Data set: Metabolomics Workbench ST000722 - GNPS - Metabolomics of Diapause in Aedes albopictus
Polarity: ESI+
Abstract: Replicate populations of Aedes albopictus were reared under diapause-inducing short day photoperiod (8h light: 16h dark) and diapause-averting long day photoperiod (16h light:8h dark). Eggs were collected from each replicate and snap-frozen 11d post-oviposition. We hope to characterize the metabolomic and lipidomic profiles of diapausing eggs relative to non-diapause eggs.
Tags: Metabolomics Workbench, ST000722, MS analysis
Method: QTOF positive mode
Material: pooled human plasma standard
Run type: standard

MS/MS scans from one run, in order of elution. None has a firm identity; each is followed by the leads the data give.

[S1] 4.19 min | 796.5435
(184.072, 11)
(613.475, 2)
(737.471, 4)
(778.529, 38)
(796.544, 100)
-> Ion formula probably C44H79NO9P+.

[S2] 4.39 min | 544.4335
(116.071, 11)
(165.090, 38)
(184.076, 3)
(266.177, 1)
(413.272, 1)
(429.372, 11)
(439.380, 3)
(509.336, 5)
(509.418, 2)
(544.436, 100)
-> Ion C34H58NO4+, likely [M+H]+ of C34H57NO4; structure open.
Peak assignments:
  544.436 C34H58NO4+ (precursor)
  439.380 C27H51O4+ (C7H7N lost)
  429.372 C29H49O2+ (C5H9NO2 lost)
  184.076 C12H10NO+
  165.090 C10H13O2+
  116.071 C5H10NO2+

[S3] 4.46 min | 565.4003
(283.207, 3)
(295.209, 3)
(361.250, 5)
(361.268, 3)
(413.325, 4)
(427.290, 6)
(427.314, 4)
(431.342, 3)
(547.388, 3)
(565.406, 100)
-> Ion formula probably C40H53O2+. The call may need more than this one scan.

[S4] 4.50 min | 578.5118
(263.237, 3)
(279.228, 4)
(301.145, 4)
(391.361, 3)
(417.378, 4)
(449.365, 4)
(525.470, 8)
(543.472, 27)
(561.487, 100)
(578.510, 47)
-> Ion C36H68NO4+, likely [M+NH4]+ of C36H64O4; structure open. Likely class: Fatty Acyls.
Ranked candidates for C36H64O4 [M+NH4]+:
  CCCCCCC1C=CC(CCCCCCCC(=O)O)C(C=CCCCCCCCC(=O)O)C1CCCCCC: 30%
  CCCCCC=CCC1C(CCCCCC)C=CC(CCCCCCCC(=O)O)C1CCCCCCCC(=O)O: 13%
  CCCCCC1C=CC(CCCCCCCCC(=O)O)C(C=CCCCCCCCCC(=O)O)C1CCCCC: 9%
  not listed: 48%
Peak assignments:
  578.510 C36H68NO4+ (precursor)
  561.487 C36H65O4+ (NH3 lost)
  525.470 C36H61O2+ (2 H2O + NH3 lost)

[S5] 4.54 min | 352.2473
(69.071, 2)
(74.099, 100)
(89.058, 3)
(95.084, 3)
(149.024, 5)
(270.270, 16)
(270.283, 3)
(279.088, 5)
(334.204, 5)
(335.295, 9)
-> Ion formula probably C20H34NO4+. The call may need more than this one scan.

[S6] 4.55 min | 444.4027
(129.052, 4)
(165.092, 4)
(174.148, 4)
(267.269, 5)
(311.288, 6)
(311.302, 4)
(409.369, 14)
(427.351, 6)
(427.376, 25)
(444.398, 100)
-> Losses from the precursor: NH3 to 427.376. Formula candidates: C26H54NO4+ (56% of fragment height). If C26H54NO4+: fragments: 427.376 C26H51O4+, 409.369 C26H49O3+, 267.269 C18H35O+, 174.148 C9H20NO2+, 165.092 C10H13O2+.

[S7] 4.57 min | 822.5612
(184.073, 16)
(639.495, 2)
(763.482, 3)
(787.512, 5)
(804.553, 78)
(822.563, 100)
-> Probably PC 38:6;O, C46H80NO9P, as [M+H]+.
Peak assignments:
  822.563 C46H81NO9P+ (precursor)
  804.553 C46H79NO8P+ (H2O lost)
  184.073 C5H15NO4P+

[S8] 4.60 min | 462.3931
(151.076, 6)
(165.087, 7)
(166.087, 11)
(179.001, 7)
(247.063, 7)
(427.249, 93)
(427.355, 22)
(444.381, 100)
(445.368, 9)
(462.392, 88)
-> Losses from the precursor: H2O to 444.381, H2O + NH3 to 427.355. Low-mass fragments fit 166.087 C9H12NO2+.

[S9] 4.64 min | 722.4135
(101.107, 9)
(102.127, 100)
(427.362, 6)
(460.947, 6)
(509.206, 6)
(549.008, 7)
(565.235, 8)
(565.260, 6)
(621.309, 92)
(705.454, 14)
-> Low-mass fragments fit 102.127 C6H16N+, 101.107 C5H13N2+.

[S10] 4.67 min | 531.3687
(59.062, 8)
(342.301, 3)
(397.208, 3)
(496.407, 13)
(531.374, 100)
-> Ion formula probably C31H52N2O3P+. Another ion of the same compound would help confirm this.

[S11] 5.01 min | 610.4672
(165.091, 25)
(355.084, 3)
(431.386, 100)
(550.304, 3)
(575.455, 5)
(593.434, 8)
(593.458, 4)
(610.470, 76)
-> Tentatively Cc1c(C)c2c(c(C)c1OC1OC(CO)C(O)C(O)C1O)CCC(C)(CCCC(C)CCCC(C)CCCC(C)C)O2 or a related isomer (C35H60O7, [M+NH4]+). Likely class: Prenol lipids.
Ranked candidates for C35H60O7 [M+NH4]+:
  Cc1c(C)c2c(c(C)c1OC1OC(CO)C(O)C(O)C1O)CCC(C)(CCCC(C)CCCC(C)CCCC(C)C)O2: 68%
  Cc1c(C)c2c(c(C)c1OC1OC(C(O)CO)C(O)C1O)CCC(C)(CCCC(C)CCCC(C)CCCC(C)C)O2: 5%
  not listed: 27%
Peak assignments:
  610.470 C35H64NO7+ (precursor)
  431.386 C29H51O2+ (C6H13NO5 lost)
  165.091 C10H13O2+

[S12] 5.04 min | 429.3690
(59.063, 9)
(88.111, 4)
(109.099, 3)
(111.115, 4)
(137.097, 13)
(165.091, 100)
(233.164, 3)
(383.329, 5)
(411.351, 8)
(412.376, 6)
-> Low-mass fragments fit 137.097 C9H13O+. Formula candidates: C29H49O2+ (42% of fragment height).

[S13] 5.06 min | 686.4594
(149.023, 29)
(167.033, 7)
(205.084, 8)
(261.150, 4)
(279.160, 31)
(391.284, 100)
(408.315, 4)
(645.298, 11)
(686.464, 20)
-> Ion formula probably C40H64NO8+. Another ion of the same compound would help confirm this.
Peak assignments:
  686.464 C40H64NO8+ (precursor)
  391.284 C24H39O4+
  279.160 C16H23O4+
  205.084 C12H13O3+
  167.033 C8H7O4+
  149.023 C8H5O3+

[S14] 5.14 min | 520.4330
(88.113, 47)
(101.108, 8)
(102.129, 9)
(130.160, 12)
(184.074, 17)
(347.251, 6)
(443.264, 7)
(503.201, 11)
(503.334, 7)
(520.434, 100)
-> Low-mass fragments fit 130.160 C8H20N+, 102.129 C6H16N+, 101.108 C5H13N2+, 88.113 C5H14N+.

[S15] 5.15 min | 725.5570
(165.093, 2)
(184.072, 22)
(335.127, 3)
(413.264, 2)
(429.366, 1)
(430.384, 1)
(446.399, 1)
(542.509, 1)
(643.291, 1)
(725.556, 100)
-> Composition C41H78N2O6P+; not identified further.
